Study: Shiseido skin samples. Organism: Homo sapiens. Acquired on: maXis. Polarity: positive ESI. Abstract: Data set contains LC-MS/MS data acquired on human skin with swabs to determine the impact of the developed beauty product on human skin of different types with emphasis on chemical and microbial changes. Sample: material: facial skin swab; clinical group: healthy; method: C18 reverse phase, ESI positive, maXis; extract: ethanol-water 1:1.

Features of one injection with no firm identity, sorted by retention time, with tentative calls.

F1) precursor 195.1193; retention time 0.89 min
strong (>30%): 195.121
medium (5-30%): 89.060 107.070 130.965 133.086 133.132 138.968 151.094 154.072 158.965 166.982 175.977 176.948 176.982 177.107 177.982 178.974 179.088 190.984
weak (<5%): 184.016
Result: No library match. No confident formula.

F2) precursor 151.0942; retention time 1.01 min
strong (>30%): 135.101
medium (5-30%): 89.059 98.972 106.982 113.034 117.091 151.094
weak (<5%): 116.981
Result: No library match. No confident formula. Low-mass fragments fit 135.101 C6H15O3+, 89.059 C4H9O2+. Possible markers: 89.059 (polyethylene glycol unit).

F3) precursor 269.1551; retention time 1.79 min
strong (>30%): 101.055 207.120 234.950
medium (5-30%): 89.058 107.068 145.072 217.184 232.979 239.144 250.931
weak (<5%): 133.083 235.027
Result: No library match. No confident formula. Neutral losses: CH2O to 239.144. Low-mass fragments fit 89.058 C4H9O2+. Possible markers: 89.058 (polyethylene glycol unit).

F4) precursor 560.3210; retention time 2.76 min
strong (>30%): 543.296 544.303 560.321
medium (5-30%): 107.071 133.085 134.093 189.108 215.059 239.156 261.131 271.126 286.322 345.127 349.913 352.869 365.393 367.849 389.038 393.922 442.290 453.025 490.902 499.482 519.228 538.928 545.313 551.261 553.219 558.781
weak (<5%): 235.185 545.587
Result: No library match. Candidate ion formulas, none certain: C26H46N3O10+ (score 0.12, explains 65%). Neutral losses: NH3 to 543.296.

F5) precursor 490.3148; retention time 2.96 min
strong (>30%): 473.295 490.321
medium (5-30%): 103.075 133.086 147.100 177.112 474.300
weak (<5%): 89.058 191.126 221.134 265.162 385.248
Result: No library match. Candidate ion formulas, none certain: C28H44NO6+ (score 0.41, explains 88%).

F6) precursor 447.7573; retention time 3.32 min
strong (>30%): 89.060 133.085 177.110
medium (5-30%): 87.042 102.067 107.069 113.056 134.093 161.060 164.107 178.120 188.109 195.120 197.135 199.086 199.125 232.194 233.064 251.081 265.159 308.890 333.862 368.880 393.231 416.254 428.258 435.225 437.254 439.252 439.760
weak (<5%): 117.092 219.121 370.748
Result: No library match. No confident formula. Low-mass fragments fit 107.069 C4H11O3+, 89.060 C4H9O2+. Possible markers: 89.060 (polyethylene glycol unit).

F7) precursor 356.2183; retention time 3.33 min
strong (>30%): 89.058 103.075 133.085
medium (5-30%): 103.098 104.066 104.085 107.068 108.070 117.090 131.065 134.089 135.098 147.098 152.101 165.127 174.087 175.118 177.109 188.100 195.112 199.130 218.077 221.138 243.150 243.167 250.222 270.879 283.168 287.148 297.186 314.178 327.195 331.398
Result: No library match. No confident formula. Low-mass fragments fit 103.098 C3H11N4+, 89.058 C4H9O2+. Possible markers: 89.058 (polyethylene glycol unit).

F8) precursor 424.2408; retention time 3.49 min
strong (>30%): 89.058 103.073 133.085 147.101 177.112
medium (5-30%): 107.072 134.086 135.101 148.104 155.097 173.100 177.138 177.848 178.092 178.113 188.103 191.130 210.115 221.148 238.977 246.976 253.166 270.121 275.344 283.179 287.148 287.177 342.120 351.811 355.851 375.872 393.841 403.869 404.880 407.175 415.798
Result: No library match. No confident formula. Low-mass fragments fit 135.101 C6H15O3+, 89.058 C4H9O2+. Possible markers: 89.058 (polyethylene glycol unit).

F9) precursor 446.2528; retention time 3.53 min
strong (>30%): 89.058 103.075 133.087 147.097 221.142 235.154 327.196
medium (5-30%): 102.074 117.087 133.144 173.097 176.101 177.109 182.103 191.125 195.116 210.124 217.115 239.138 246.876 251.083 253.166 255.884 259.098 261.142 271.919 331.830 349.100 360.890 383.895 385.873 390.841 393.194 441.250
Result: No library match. No confident formula. Low-mass fragments fit 133.144 C5H17N4+, 89.058 C4H9O2+. Possible markers: 89.058 (polyethylene glycol unit).

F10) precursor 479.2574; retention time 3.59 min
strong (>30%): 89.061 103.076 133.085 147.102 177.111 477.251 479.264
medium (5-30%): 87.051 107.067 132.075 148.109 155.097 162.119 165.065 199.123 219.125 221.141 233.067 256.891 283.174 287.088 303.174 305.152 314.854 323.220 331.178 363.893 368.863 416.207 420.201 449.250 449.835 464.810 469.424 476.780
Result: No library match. No confident formula. Neutral losses: CH2O to 449.250. Low-mass fragments fit 89.061 C4H9O2+. Possible markers: 89.061 (polyethylene glycol unit).

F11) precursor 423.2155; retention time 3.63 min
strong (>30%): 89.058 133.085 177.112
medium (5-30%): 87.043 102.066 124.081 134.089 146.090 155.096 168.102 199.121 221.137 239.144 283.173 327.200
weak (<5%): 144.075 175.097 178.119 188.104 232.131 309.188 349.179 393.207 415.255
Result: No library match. No confident formula. Low-mass fragments fit 89.058 C4H9O2+, 87.043 C4H7O2+. Possible markers: 89.058 (polyethylene glycol unit).

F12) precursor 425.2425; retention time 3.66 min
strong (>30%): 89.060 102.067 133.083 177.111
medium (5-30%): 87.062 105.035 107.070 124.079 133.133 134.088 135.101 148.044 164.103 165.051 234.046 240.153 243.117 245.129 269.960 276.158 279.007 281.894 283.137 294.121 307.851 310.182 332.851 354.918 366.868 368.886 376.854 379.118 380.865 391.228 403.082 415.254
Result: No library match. No confident formula. Low-mass fragments fit 135.101 C6H15O3+, 133.133 C6H17N2O+, 89.060 C4H9O2+. Possible markers: 89.060 (polyethylene glycol unit).

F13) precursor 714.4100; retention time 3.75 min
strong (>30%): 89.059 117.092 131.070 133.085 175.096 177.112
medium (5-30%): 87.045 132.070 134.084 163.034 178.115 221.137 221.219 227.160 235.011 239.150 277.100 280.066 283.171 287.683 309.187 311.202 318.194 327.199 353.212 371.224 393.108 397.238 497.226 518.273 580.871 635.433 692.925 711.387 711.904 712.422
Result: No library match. No confident formula. Low-mass fragments fit 89.059 C4H9O2+, 87.045 C4H7O2+. Possible markers: 89.059 (polyethylene glycol unit).

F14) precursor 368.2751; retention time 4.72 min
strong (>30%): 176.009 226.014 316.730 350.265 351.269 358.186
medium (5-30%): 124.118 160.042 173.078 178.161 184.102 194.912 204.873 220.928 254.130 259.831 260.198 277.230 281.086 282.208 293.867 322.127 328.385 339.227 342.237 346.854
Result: Tentative composition C21H38NO4+. A better scan would help confirm this. Some main peaks are unassigned, so the spectrum may be mixed.

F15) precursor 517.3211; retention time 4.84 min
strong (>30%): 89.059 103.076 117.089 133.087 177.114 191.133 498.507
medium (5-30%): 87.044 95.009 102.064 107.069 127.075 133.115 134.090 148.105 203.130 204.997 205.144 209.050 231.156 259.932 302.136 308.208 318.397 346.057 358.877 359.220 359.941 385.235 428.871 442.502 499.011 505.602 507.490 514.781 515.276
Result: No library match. No confident formula. Low-mass fragments fit 107.069 C4H11O3+, 89.059 C4H9O2+, 87.044 C4H7O2+. Possible markers: 89.059 (polyethylene glycol unit).

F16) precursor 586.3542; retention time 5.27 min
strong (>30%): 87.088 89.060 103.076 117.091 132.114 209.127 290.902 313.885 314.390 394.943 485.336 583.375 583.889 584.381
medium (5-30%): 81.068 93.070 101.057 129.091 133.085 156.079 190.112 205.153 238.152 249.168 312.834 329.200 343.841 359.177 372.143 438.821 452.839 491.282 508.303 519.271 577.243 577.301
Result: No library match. No confident formula. Neutral losses: C6H6 to 508.303. Low-mass fragments fit 132.114 C5H14N3O+, 89.060 C4H9O2+. Possible markers: 89.060 (polyethylene glycol unit).
